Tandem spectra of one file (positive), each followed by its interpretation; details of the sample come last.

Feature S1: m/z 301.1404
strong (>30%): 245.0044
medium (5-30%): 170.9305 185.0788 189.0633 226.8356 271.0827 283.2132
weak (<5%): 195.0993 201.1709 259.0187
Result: Tentative composition C16H22NaO4+. A better scan would help confirm this. Elutes at 1778 s.

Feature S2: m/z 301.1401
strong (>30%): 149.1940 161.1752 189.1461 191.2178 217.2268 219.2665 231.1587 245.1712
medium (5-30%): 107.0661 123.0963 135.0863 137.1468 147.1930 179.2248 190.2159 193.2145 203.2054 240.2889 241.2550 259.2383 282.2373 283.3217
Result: Tentative composition C16H22NaO4+. A better scan would help confirm this. Elutes at 1746 s.

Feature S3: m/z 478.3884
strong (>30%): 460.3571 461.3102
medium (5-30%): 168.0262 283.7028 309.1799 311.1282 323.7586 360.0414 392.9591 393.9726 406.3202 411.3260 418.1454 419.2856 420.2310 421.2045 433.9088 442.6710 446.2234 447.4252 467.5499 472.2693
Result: Tentative composition C29H52NO4+. A better scan would help confirm this. Elutes at 1789 s.

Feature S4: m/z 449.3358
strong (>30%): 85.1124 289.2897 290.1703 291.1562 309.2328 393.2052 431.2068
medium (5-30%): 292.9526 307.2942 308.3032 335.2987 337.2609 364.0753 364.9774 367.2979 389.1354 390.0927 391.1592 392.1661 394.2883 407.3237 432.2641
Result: Tentative composition C26H45N2O4+. A better scan would help confirm this. Elutes at 1797 s.

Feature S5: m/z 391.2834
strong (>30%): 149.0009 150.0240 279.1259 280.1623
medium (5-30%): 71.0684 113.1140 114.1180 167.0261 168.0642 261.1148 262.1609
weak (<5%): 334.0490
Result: Tentative composition C24H39O4+. A better scan would help confirm this. Much of the strong signal is not assigned to this ion. Elutes at 1826 s.

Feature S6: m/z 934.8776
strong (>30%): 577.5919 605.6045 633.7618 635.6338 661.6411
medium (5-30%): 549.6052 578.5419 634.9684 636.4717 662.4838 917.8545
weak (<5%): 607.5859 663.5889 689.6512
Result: Ion formula C59H116NO6+; adduct and structure open. (p = 1.00). Elutes at 1796 s.
Annotated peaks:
577.5919 = C39H77O2+
635.6338 = C42H83O3+
917.8545 = C59H113O6+ (loss of NH3)

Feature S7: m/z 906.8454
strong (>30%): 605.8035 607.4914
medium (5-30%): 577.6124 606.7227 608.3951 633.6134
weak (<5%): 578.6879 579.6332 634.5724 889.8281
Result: Ion formula C57H112NO6+; adduct and structure open. A better scan would help confirm this. Elutes at 1749 s.

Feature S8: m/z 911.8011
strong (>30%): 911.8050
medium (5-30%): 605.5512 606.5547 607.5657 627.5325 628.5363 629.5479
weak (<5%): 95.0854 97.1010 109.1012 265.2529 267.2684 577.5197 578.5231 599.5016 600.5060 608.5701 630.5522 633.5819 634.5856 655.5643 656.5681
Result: Ion C57H108NaO6+, likely [M+Na]+ of C57H108O6; structure open. Likely class: Glycerolipids. (p = 0.87). Elutes at 1752 s.
Annotated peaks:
95.0854 = C7H11+
97.1010 = C7H13+
109.1012 = C8H13+
265.2529 = C18H33O+
267.2684 = C18H35O+
577.5197 = C37H69O4+
599.5016 = C37H68NaO4+
605.5512 = C39H73O4+
607.5657 = C39H75O4+
627.5325 = C39H72NaO4+
633.5819 = C41H77O4+
655.5643 = C41H76NaO4+
911.8050 = C57H108NaO6+ precursor

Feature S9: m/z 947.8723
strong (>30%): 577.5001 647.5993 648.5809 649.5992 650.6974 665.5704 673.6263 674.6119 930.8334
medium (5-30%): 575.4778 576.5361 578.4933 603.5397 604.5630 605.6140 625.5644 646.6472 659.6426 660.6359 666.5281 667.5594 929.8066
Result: Tentative composition C59H115N2O6+. A better scan would help confirm this. (p = 0.78). Elutes at 1756 s.
Annotated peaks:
576.5361 = C37H70NO3+
646.6472 = C43H84NO2+
647.5993 = C42H79O4+
648.5809 = C40H76N2O4+•
659.6426 = C43H83N2O2+
665.5704 = C41H77O6+
667.5594 = C39H75N2O6+
673.6263 = C43H81N2O3+

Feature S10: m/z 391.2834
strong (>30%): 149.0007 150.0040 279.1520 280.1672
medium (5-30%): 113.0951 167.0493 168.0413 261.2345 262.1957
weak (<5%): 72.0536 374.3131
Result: Tentative composition C24H39O4+. A better scan would help confirm this. Much of the strong signal is not assigned to this ion. Elutes at 1800 s.

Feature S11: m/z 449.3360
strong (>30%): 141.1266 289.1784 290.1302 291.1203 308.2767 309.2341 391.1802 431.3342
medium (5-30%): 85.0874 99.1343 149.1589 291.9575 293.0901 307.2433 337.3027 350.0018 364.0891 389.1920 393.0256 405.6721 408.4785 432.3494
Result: Tentative composition C26H45N2O4+. A better scan would help confirm this. Much of the strong signal is not assigned to this ion. Elutes at 1773 s.

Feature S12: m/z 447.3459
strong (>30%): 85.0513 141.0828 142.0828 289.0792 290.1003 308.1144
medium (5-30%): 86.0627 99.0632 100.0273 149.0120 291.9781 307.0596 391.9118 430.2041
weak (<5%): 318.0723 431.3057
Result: Tentative composition C28H47O4+. A better scan would help confirm this. Much of the strong signal is not assigned to this ion. Elutes at 1781 s.

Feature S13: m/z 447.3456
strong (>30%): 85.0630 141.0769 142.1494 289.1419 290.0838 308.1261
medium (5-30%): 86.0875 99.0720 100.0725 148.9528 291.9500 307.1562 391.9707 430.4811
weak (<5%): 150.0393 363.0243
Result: Tentative composition C28H47O4+. A better scan would help confirm this. Much of the strong signal is not assigned to this ion. Elutes at 1822 s.

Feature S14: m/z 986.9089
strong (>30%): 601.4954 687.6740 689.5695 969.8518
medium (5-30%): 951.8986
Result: Tentative composition C63H120NO6+. Elutes at 1803 s.

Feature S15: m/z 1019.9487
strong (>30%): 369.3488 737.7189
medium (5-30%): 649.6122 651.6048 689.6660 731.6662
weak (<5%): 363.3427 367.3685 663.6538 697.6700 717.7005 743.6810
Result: Tentative composition C72H123O2+. A better scan would help confirm this. Elutes at 1742 s.

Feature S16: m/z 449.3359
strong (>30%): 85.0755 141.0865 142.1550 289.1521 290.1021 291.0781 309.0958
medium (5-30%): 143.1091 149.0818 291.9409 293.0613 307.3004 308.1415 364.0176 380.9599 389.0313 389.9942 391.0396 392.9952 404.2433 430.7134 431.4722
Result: Tentative composition C26H45N2O4+. A better scan would help confirm this. Much of the strong signal is not assigned to this ion. Elutes at 1820 s.

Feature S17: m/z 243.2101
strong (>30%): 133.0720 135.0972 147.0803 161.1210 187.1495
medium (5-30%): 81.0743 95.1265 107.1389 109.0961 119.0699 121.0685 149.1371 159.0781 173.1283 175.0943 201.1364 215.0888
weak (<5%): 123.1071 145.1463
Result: Ion formula C18H27+; adduct and structure open. A better scan would help confirm this. Much of the strong signal is not assigned to this ion. Elutes at 1744 s.

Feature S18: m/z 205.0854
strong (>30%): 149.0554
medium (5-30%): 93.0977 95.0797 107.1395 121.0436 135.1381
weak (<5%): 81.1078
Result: Ion formula C12H13O3+; adduct and structure open. A better scan would help confirm this. Much of the strong signal is not assigned to this ion. Elutes at 1738 s.

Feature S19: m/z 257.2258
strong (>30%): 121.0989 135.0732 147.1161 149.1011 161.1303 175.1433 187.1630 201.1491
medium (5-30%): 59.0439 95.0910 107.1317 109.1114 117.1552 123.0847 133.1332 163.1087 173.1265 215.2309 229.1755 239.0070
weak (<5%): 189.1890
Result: Ion formula C19H29+; adduct and structure open. A better scan would help confirm this. Much of the strong signal is not assigned to this ion. Elutes at 1746 s.

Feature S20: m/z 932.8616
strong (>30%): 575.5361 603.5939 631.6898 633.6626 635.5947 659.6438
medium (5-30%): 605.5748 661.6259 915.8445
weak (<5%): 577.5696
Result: Tentative composition C59H114NO6+. Elutes at 1755 s.

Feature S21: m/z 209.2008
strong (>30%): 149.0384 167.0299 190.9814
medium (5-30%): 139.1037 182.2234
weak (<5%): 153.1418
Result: Ion formula C13H25N2+; adduct and structure open. A better scan would help confirm this. Much of the strong signal is not assigned to this ion. Elutes at 1774 s.

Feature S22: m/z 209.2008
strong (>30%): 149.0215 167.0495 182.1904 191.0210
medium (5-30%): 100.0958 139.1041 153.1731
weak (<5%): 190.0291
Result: Ion formula C13H25N2+; adduct and structure open. A better scan would help confirm this. Much of the strong signal is not assigned to this ion. Elutes at 1812 s.

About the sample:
Organism or sample type: Homo sapiens
Extract: modified Folch chloroform/methanol
Material: plasma
Method: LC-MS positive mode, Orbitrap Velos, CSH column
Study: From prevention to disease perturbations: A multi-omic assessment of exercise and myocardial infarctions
